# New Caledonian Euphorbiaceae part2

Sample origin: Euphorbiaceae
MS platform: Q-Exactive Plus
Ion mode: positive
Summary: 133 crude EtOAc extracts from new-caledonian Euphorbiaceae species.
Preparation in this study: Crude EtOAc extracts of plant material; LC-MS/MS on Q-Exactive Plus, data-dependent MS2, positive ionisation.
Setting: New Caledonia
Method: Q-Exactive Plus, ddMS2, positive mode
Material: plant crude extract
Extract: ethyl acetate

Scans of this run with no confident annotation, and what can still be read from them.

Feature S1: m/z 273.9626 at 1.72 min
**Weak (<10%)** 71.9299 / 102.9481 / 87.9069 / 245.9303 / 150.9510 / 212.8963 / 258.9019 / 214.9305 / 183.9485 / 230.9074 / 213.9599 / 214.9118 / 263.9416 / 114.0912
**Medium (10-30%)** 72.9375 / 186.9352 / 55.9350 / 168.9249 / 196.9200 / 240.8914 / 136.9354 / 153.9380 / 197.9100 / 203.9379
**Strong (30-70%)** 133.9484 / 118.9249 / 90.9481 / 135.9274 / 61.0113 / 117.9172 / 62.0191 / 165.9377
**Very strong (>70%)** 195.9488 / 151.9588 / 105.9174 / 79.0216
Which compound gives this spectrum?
Reads as inorganic or metal-containing ion.

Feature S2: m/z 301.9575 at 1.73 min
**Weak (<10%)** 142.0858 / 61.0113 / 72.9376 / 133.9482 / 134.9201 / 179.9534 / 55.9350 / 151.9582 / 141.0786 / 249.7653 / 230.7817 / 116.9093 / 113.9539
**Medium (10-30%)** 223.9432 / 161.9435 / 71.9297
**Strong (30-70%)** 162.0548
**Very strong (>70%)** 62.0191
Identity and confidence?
Reads as inorganic or metal-containing ion. This scan alone may not settle the call.

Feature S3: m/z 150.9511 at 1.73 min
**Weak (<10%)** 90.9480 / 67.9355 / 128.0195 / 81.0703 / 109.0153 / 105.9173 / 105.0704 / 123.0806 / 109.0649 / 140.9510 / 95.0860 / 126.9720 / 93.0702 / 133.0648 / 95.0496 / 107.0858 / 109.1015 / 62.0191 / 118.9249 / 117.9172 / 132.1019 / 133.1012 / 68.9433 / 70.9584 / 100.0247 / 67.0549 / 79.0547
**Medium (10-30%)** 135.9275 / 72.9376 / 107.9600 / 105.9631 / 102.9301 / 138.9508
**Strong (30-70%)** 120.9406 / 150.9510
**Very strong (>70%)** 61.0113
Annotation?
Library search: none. No formula scored well.

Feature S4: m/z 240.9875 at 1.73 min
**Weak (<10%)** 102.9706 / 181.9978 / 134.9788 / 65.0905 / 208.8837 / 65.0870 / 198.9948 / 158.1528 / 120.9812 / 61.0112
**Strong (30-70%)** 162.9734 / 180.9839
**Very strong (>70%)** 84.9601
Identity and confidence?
Reads as inorganic or metal-containing ion.

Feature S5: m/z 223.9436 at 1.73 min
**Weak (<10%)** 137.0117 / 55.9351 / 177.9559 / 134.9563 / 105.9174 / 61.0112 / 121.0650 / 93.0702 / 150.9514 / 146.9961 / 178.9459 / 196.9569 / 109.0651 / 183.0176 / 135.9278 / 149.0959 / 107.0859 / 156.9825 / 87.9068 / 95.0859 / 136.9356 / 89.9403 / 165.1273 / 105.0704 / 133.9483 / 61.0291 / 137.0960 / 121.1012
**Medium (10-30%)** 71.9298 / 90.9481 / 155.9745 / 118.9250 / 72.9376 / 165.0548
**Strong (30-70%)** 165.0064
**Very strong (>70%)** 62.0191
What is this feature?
Reads as inorganic or metal-containing ion.

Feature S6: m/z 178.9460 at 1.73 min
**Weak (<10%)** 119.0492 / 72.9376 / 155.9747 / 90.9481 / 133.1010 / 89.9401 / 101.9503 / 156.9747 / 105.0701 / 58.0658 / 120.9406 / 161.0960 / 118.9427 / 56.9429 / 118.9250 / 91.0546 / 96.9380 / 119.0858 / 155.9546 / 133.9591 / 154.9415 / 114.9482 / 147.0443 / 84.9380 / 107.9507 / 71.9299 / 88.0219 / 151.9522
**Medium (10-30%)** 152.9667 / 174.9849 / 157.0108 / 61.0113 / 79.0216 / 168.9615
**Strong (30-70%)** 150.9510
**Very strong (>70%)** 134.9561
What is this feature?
Reads as inorganic or metal-containing ion.

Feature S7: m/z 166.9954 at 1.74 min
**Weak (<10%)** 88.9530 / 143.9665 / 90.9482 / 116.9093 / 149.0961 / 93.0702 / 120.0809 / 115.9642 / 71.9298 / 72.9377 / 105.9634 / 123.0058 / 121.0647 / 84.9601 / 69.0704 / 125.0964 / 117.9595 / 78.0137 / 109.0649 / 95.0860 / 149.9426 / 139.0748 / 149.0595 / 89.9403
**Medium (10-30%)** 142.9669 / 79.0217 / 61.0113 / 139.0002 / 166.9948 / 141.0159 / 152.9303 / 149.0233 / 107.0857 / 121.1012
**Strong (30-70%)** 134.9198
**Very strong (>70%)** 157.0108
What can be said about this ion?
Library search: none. No formula scored well.

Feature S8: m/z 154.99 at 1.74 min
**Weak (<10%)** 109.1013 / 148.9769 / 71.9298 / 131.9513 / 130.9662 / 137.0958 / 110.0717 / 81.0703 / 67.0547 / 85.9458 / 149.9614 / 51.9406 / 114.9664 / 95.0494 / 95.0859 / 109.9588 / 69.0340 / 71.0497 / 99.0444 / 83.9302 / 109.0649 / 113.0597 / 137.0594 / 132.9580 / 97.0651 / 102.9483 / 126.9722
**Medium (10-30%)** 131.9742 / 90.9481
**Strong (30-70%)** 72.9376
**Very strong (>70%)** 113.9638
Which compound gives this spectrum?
Reads as inorganic or metal-containing ion.

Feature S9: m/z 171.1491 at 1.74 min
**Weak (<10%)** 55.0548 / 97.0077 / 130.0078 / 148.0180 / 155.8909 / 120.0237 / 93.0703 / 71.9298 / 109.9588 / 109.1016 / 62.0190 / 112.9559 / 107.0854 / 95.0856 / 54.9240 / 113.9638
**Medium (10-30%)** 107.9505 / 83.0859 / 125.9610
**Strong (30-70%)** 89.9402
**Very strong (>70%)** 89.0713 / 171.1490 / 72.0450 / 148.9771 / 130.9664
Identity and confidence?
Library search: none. No formula scored well. Low-mass fragments fit 89.0713 C3H9N2O+, 83.0859 C6H11+, 72.0450 C3H6NO+, 55.0548 C4H7+.

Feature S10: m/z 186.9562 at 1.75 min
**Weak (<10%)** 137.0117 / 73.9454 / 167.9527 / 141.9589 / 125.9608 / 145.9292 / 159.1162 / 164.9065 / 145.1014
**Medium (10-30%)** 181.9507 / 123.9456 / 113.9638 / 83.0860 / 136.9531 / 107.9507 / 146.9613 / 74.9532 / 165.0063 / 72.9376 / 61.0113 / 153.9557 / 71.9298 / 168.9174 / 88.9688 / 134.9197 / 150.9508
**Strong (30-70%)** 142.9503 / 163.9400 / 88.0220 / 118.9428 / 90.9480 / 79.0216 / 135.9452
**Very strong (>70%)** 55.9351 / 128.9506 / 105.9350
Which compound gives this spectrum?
Reads as inorganic or metal-containing ion.

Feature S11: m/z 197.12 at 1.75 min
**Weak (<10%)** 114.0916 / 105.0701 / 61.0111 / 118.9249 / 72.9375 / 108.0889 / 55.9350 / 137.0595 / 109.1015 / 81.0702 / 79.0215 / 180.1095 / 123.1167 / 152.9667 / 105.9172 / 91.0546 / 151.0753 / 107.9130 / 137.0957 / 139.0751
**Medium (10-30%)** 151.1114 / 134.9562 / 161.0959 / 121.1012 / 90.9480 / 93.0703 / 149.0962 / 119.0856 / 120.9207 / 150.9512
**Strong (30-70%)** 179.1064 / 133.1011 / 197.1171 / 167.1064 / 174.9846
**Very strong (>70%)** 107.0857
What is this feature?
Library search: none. No formula scored well.

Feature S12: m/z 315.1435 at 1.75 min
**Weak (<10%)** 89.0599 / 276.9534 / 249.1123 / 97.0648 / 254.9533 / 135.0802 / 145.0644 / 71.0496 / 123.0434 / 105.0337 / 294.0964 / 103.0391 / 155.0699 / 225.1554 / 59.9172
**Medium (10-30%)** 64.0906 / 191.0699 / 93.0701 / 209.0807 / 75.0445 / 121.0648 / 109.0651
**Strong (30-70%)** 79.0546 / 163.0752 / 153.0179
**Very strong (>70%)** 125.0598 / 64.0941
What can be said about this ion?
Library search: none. No formula scored well. Low-mass fragments fit 125.0598 C7H9O2+, 121.0648 C8H9O+, 109.0651 C7H9O+, 103.0391 C4H7O3+, 97.0648 C6H9O+, 93.0701 C7H9+, 89.0599 C4H9O2+, 79.0546 C6H7+, 75.0445 C3H7O2+, 71.0496 C4H7O+.

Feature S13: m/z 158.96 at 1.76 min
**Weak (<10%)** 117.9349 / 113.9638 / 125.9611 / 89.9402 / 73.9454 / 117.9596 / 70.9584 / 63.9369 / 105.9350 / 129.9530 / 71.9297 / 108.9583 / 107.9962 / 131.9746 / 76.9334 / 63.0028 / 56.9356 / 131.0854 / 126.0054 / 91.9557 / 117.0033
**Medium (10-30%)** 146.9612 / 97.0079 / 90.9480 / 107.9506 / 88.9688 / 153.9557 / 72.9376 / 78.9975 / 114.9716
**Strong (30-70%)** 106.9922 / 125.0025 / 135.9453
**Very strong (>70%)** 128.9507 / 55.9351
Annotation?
Reads as inorganic or metal-containing ion.

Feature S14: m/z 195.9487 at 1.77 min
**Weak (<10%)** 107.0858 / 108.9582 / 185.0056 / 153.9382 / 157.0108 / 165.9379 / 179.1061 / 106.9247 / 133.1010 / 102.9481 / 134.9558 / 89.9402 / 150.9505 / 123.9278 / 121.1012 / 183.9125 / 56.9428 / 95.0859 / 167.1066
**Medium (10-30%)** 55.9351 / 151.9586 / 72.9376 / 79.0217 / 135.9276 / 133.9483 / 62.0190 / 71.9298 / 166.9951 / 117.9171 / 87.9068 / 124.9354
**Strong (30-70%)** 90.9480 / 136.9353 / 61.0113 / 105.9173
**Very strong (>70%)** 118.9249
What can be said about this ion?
Reads as inorganic or metal-containing ion.

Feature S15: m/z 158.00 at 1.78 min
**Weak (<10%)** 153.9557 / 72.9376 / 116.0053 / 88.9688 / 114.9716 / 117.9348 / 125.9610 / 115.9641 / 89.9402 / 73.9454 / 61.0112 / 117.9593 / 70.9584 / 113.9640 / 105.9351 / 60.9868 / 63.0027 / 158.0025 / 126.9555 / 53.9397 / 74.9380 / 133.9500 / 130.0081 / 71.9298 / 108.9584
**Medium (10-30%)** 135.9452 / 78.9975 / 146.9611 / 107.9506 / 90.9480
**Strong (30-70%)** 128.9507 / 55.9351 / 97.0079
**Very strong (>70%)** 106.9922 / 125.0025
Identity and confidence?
Reads as inorganic or metal-containing ion.

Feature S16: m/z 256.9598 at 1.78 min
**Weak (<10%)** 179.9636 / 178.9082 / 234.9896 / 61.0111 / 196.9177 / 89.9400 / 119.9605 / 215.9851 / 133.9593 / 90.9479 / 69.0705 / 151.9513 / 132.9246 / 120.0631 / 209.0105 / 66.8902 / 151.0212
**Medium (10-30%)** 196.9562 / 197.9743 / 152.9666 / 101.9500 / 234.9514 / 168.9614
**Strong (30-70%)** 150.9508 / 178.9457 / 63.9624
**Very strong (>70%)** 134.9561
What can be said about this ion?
Reads as inorganic or metal-containing ion.
